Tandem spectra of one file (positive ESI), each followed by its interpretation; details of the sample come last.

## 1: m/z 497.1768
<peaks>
    335.1237 [100] "C16H19N2O6+"
    150.0551 [46] "C8H8NO2+"
    69.0707 [39] "C5H9+"
    317.1131 [21] "C16H17N2O5+"
    218.1177 [14] "C13H16NO2+"
    246.1126 [12] "C14H16NO3+"
    166.0501 [10] "C8H8NO3+"
    228.1021 [9] "C14H14NO2+"
    97.0654 [6] "C6H9O+"
    299.1026 [6] "C16H15N2O4+"
    85.0291 [6] "C4H5O2+"
    289.1182 [5] "C15H17N2O4+"
    122.0603 [5] "C7H8NO+"
    287.1025 [5] "C15H15N2O4+"
    202.1228 [5] "C13H16NO+"
    174.1280 [4] "C12H16N+"
    190.1228 [4] "C12H16NO+"
    200.1070 [4] "C13H14NO+"
</peaks>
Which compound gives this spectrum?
C22H29N2O11+; most likely C22H28N2O11 as [M+H]+. No structure assigned. Confidence 0.71. Collision energy 27.5.

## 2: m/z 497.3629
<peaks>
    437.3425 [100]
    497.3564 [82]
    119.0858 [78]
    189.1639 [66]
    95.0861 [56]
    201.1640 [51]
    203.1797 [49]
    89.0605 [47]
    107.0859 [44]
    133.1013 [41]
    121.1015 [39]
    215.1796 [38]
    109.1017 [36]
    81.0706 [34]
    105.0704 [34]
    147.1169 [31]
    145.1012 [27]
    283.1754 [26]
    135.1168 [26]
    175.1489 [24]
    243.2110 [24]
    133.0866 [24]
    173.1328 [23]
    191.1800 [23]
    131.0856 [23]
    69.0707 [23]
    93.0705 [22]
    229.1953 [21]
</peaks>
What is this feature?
Losses from the precursor: C2H4O2 to 437.3425. Fragments with one fitting formula: 173.1328 C13H17+, 147.1169 C11H15+, 145.1012 C11H13+, 135.1168 C10H15+, 133.1013 C10H13+, 133.0866 C6H13O3+, 131.0856 C10H11+, 121.1015 C9H13+, 119.0858 C9H11+, 109.1017 C8H13+, 107.0859 C8H11+, 105.0704 C8H9+, 95.0861 C7H11+, 93.0705 C7H9+, 89.0605 C4H9O2+, 81.0706 C6H9+. Commonly read as 133.0866 (polyethylene glycol unit), 89.0605 (polyethylene glycol unit), though other structures fit. No formula scored well. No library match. Collision energy 27.5.

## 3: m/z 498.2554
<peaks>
    301.1649 [100] "C15H25O6+"
    227.1281 [27] "C12H19O4+"
    267.1595 [18] "C15H23O4+"
    129.0549 [13] "C6H9O3+"
    67.0551 [10] "C5H7+"
    91.0548 [10] "C7H7+"
    79.0550 [10] "C6H7+"
    81.0343 [10] "C5H5O+"
    95.0498 [10] "C6H7O+"
    93.0705 [9] "C7H9+"
    373.1395 [9]
    81.0706 [9] "C6H9+"
    125.0963 [8] "C8H13O+"
    55.0551 [8] "C4H7+"
    57.0344 [7] "C3H5O+"
    85.0291 [6] "C4H5O2+"
    97.1018 [6] "C7H13+"
    107.0860 [6] "C8H11+"
    193.1224 [6] "C12H17O2+"
    95.0861 [6] "C7H11+"
    189.1124 [6] "C9H17O4+"
    157.0861 [5] "C8H13O3+"
    69.0707 [5] "C5H9+"
    83.0862 [5] "C6H11+"
    83.0500 [5] "C5H7O+"
    97.0290 [5] "C5H5O2+"
    105.0704 [5] "C8H9+"
    109.1016 [5] "C8H13+"
</peaks>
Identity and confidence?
C21H40NO12+; most likely C21H36O12 as [M+NH4]+. No structure assigned. Confidence 0.81. Collision energy 27.5.

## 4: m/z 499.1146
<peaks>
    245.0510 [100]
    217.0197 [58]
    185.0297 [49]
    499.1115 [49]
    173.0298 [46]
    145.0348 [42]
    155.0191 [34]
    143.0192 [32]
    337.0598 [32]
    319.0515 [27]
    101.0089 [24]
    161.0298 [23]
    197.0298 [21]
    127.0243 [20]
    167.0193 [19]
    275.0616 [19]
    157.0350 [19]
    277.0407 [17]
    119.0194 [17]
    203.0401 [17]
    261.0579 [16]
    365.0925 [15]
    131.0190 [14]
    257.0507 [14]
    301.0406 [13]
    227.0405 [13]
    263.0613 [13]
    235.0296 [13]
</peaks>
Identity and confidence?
Losses from the precursor: C6H12O6 to 319.0515. Formula candidates: C22H24N2NaO8S+ 0.21. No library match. Collision energy 27.5.

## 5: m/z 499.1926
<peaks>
    319.1292 [100] "C16H19N2O5+"
    166.0502 [46] "C8H8NO3+"
    283.1078 [39]
    301.1187 [32] "C16H17N2O4+"
    152.0709 [27] "C8H10NO2+"
    182.0454 [9] "C8H8NO4+"
    271.1089 [8] "C15H15N2O3+"
    176.0344 [8] "C9H6NO3+"
    126.0920 [8] "C7H12NO+"
    289.1179 [6] "C15H17N2O4+"
    194.0453 [6] "C9H8NO4+"
    253.0981 [4] "C15H13N2O2+"
    227.1181 [4] "C14H15N2O+"
    255.1129 [4] "C15H15N2O2+"
</peaks>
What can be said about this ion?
C22H31N2O11+; most likely C22H30N2O11 as [M+H]+. No structure assigned. Confidence 0.84. Collision energy 27.5.

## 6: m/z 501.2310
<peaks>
    501.2309 [100] "precursor"
    335.0948 [14] "C11H20NaO10+"
    369.1895 [5] "C17H30NaO7+"
    95.0861 [2] "C7H11+"
    107.0860 [2] "C8H11+"
    81.0705 [2] "C6H9+"
    85.0291 [2] "C4H5O2+"
    105.0702 [2] "C8H9+"
    67.0550 [2] "C5H7+"
    93.0705 [2] "C7H9+"
    69.0707 [2] "C5H9+"
    119.0859 [2] "C9H11+"
    121.1012 [2] "C9H13+"
    133.1016 [2] "C10H13+"
    275.0733 [1] "C9H16NaO8+"
    109.1016 [1] "C8H13+"
    145.1012 [1] "C11H13+"
    69.0342 [1] "C4H5O+"
    91.0548 [1] "C7H7+"
    127.0391 [1] "C6H7O3+"
    203.0529 [1] "C6H12NaO6+"
    141.0187 [1] "C6H5O4+"
    163.0603 [1] "C6H11O5+"
    177.0553 [1] "C10H9O3+"
    79.0550 [1] "C6H7+"
    95.0496 [1] "C6H7O+"
    123.0807 [1] "C8H11O+"
    139.0392 [1] "C7H7O3+"
</peaks>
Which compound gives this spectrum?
Best ion formula, uncertain: C22H38NaO11+. Confidence 0.59. Collision energy 27.5.

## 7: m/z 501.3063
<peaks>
    81.0707 [100] "C6H9+"
    97.1018 [93] "C7H13+"
    95.0862 [86] "C7H11+"
    55.0552 [63] "C4H7+"
    93.0705 [61] "C7H9+"
    69.0708 [61] "C5H9+"
    105.0704 [58] "C8H9+"
    109.1017 [54] "C8H13+"
    107.0861 [53] "C8H11+"
    123.1172 [52] "C9H15+"
    465.2853 [52] "C26H41O7+ (2 H2O lost)"
    119.0859 [48] "C9H11+"
    121.1014 [47] "C9H13+"
    67.0551 [38] "C5H7+"
    81.0342 [36] "C5H5O+"
    447.2751 [36] "C26H39O6+ (3 H2O lost)"
    85.0292 [35] "C4H5O2+"
    109.0289 [35] "C6H5O2+"
    175.1485 [33] "C13H19+"
    91.0548 [33] "C7H7+"
    127.0393 [33] "C6H7O3+"
    139.1119 [32] "C9H15O+"
    69.0344 [30] "C4H5O+"
    133.1014 [30] "C10H13+"
    303.2315 [29] "C20H31O2+"
    147.1171 [28] "C11H15+"
    79.0550 [28] "C6H7+"
    125.0965 [28] "C8H13O+"
</peaks>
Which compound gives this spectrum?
C26H45O9+; most likely C26H44O9 as [M+H]+. No structure assigned. Confidence 0.83. Collision energy 27.5.

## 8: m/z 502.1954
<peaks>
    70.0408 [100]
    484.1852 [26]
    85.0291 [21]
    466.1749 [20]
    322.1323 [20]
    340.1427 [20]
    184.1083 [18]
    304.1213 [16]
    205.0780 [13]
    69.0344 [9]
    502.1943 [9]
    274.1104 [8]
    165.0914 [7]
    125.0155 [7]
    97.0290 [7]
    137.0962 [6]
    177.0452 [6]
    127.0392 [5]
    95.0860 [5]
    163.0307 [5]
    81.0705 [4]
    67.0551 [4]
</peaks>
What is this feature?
Losses from the precursor: H2O to 484.1852, 2 H2O to 466.1749, C6H10O5 to 340.1427, C6H12O6 to 322.1323. Formula candidates: C21H33N3O9P+ 0.69. If right, neutral C21H32N3O9P, [M+H]+. Assuming C21H33N3O9P+: peaks explained: 484.1852 C21H31N3O8P+, 466.1749 C21H29N3O7P+, 340.1427 C15H23N3O4P+, 322.1323 C15H21N3O3P+, 184.1083 C8H14N3O2+, 165.0914 C10H13O2+, 137.0962 C9H13O+, 127.0392 C6H7O3+, 97.0290 C5H5O2+, 95.0860 C7H11+, 85.0291 C4H5O2+, 81.0705 C6H9+, 69.0344 C4H5O+, 67.0551 C5H7+. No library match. Collision energy 27.5.

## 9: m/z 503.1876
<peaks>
    323.1239 [100] "C15H19N2O6+"
    161.0711 [43] "C9H9N2O+"
    191.0817 [23] "C10H11N2O2+"
    189.0660 [10] "C10H9N2O2+"
    295.1292 [10] "C14H19N2O5+"
    173.0712 [9] "C10H9N2O+"
    81.0342 [7] "C5H5O+"
    207.0767 [7] "C10H11N2O3+"
    341.1345 [7] "C15H21N2O7+"
    305.1135 [7] "C15H17N2O5+"
    69.0343 [5] "C4H5O+"
</peaks>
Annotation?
Best ion formula, uncertain: C21H31N2O12+. Confidence 0.81. Collision energy 27.5.

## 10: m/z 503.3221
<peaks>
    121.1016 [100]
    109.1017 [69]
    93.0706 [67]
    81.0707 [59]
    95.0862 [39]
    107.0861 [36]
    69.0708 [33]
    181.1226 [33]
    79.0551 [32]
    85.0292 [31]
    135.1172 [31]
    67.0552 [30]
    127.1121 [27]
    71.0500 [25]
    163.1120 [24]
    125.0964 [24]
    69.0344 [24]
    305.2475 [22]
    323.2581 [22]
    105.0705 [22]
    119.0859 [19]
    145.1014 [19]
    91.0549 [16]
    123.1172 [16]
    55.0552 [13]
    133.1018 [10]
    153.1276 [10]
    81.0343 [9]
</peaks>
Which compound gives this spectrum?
Losses from the precursor: C6H12O6 to 323.2581. Formula candidates: C26H47O9+ 0.64. If right, neutral C26H46O9, [M+H]+. Assuming C26H47O9+: assigned ions: 323.2581 C20H35O3+, 305.2475 C20H33O2+, 181.1226 C11H17O2+, 163.1120 C11H15O+, 153.1276 C10H17O+, 145.1014 C11H13+, 135.1172 C10H15+, 133.1018 C10H13+, 127.1121 C8H15O+, 125.0964 C8H13O+, 123.1172 C9H15+, 121.1016 C9H13+, 119.0859 C9H11+, 109.1017 C8H13+, 107.0861 C8H11+, 105.0705 C8H9+, 95.0862 C7H11+, 93.0706 C7H9+, 91.0549 C7H7+, 85.0292 C4H5O2+, 81.0707 C6H9+, 81.0343 C5H5O+, 79.0551 C6H7+, 71.0500 C4H7O+, 69.0708 C5H9+, 69.0344 C4H5O+, 67.0552 C5H7+, 55.0552 C4H7+. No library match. Collision energy 27.5.

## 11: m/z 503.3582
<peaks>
    279.2322 [100] "C18H31O2+"
    81.0706 [85] "C6H9+"
    67.0551 [73] "C5H7+"
    297.2427 [73] "C18H33O3+"
    95.0861 [71] "C7H11+"
    431.3162 [69] "C27H43O4+ (H8O4 lost)"
    97.1018 [64] "C7H13+"
    449.3266 [58] "C27H45O5+ (3 H2O lost)"
    55.0551 [52] "C4H7+"
    125.0964 [51] "C8H13O+"
    189.1124 [46] "C9H17O4+"
    109.1016 [44] "C8H13+"
    79.0550 [42] "C6H7+"
    93.0705 [42] "C7H9+"
    107.0861 [42] "C8H11+"
    83.0862 [37] "C6H11+"
    69.0707 [31] "C5H9+"
    121.1016 [30] "C9H13+"
    91.0549 [28] "C7H7+"
    467.3374 [28] "C27H47O6+ (2 H2O lost)"
    261.2216 [27] "C18H29O+"
    105.0704 [24] "C8H9+"
    135.1171 [23] "C10H15+"
    293.2113 [22]
    119.0860 [21] "C9H11+"
    133.1016 [19] "C10H13+"
    153.0912 [19] "C9H13O2+"
    275.2008 [17] "C18H27O2+"
</peaks>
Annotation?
C27H51O8+; most likely C27H50O8 as [M+H]+. No structure assigned. Confidence 0.73. Collision energy 27.5.

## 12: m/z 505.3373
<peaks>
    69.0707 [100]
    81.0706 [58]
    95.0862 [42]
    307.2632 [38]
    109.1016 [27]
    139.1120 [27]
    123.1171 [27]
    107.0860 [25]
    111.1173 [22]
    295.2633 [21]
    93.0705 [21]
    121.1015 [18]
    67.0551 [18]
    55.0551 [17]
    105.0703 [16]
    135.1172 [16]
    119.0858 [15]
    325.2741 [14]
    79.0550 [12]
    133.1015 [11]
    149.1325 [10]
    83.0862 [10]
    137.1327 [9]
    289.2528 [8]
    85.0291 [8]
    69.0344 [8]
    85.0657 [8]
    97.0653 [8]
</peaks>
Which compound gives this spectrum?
Losses from the precursor: C6H12O6 to 325.2741. Fragments with one fitting formula: 149.1325 C11H17+, 139.1120 C9H15O+, 137.1327 C10H17+, 135.1172 C10H15+, 133.1015 C10H13+, 123.1171 C9H15+, 121.1015 C9H13+, 119.0858 C9H11+, 111.1173 C8H15+, 109.1016 C8H13+, 107.0860 C8H11+, 105.0703 C8H9+, 97.0653 C6H9O+, 95.0862 C7H11+, 93.0705 C7H9+, 85.0291 C4H5O2+, 83.0862 C6H11+, 81.0706 C6H9+, 79.0550 C6H7+. No formula scored well. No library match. Collision energy 27.5.

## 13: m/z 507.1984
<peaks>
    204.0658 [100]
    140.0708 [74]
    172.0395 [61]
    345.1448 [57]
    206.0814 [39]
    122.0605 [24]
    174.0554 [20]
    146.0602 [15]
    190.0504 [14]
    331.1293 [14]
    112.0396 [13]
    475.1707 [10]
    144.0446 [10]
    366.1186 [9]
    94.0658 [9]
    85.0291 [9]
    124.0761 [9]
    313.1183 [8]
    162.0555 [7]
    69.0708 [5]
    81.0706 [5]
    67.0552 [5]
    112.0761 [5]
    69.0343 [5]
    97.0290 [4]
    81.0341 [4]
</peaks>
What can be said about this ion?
Losses from the precursor: C6H10O5 to 345.1448. Fragments with one fitting formula: 140.0708 C7H10NO2+, 124.0761 C7H10NO+, 122.0605 C7H8NO+, 112.0396 C5H6NO2+, 94.0658 C6H8N+, 85.0291 C4H5O2+, 81.0706 C6H9+. Formula candidates: C25H35N2O5S2+ 0.15; C24H31N2O10+ 0.11. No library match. Collision energy 27.5.

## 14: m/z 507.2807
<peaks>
    177.1640 [100] "C13H21+"
    213.1852 [83] "C13H25O2+"
    69.0344 [68] "C4H5O+"
    85.0292 [57] "C4H5O2+"
    115.0394 [54] "C5H7O3+"
    133.0498 [48] "C5H9O4+"
    97.0290 [47] "C5H5O2+"
    121.1016 [43] "C9H13+"
    87.0448 [38] "C4H7O2+"
    95.0862 [35] "C7H11+"
    195.1747 [32] "C13H23O+"
    107.0860 [27] "C8H11+"
    99.0810 [21] "C6H11O+"
    69.0708 [19] "C5H9+"
    57.0345 [18] "C3H5O+"
    81.0707 [16] "C6H9+"
    93.0704 [12] "C7H9+"
    55.0551 [11] "C4H7+"
    167.0701 [11] "C9H11O3+"
    135.1172 [10] "C10H15+"
    137.1329 [10] "C10H17+"
    85.0656 [10] "C5H9O+"
    71.0500 [9] "C4H7O+"
    109.1017 [9] "C8H13+"
    97.1017 [8] "C7H13+"
    79.0550 [7] "C6H7+"
    91.0549 [7] "C7H7+"
    83.0863 [7] "C6H11+"
</peaks>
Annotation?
C24H43O11+; most likely C24H42O11 as [M+H]+. No structure assigned. Confidence 0.86. Collision energy 27.5.

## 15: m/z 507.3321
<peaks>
    165.0911 [100] "C10H13O2+"
    137.0962 [12] "C9H13O+"
    109.1015 [7] "C8H13+"
    95.0860 [6] "C7H11+"
    81.0705 [5] "C6H9+"
    67.0551 [5] "C5H7+"
</peaks>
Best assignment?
Best ion formula, uncertain: C29H47O7+. Class: Prenol lipids. Confidence 0.87. Collision energy 27.5.

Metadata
Source given for the study: Camellia sinensis
Mass spectrometer: Q Exactive
Project: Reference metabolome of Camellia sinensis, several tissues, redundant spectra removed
